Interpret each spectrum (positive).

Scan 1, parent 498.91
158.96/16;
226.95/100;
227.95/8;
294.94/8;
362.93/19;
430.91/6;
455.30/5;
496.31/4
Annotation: Likely inorganic or metal-containing ion. A better scan would help confirm this. RT = 20.1 min

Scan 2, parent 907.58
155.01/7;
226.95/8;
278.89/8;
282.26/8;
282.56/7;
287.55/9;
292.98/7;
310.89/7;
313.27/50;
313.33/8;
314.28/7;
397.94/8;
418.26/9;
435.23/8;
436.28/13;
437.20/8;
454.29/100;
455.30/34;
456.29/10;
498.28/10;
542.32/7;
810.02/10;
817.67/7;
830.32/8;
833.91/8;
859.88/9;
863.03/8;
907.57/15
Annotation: Likely the lipid PE O-16:0 (C21H44NO7P, [2M+H]+). Another ion of the same compound would help confirm this. RT = 14.2 min

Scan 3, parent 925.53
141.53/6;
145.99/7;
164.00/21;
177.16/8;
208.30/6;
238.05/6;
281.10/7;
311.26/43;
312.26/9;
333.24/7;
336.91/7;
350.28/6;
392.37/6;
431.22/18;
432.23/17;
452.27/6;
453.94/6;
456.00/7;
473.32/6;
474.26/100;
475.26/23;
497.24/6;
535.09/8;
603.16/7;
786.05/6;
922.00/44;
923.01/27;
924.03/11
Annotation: A weak lead: LPE 16:1, C21H42NO7P, [2M+Na]+. Another ion of the same compound would help confirm this. RT = 13.0 min

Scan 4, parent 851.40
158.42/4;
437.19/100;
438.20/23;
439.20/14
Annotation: Ion formula probably C48H60NaO12+. A better scan would help confirm this. RT = 13.1 min

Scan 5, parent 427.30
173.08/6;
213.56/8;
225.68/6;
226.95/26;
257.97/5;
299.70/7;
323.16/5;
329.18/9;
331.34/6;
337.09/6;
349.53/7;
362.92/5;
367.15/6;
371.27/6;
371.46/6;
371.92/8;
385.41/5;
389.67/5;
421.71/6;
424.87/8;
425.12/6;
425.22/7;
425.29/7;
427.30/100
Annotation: Ion formula probably C24H43O6+. This spectrum alone may not be enough to confirm it. RT = 18.5 min

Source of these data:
Species named by the depositors: Microbial and fungal isolates from lichen
Mass spectrometer: maXis
Preparation in this study: Agar plugs extracted with 4:1 ethyl acetate-methanol plus 0.1% TFA, sonicated, dried, resuspended in acetonitrile; UHPLC Kinetex C18 with water/acetonitrile formic acid gradient, maXis Q-TOF, ESI positive, data-dependent MS/MS.
Material: agar culture extract
Title: Lichen isolates
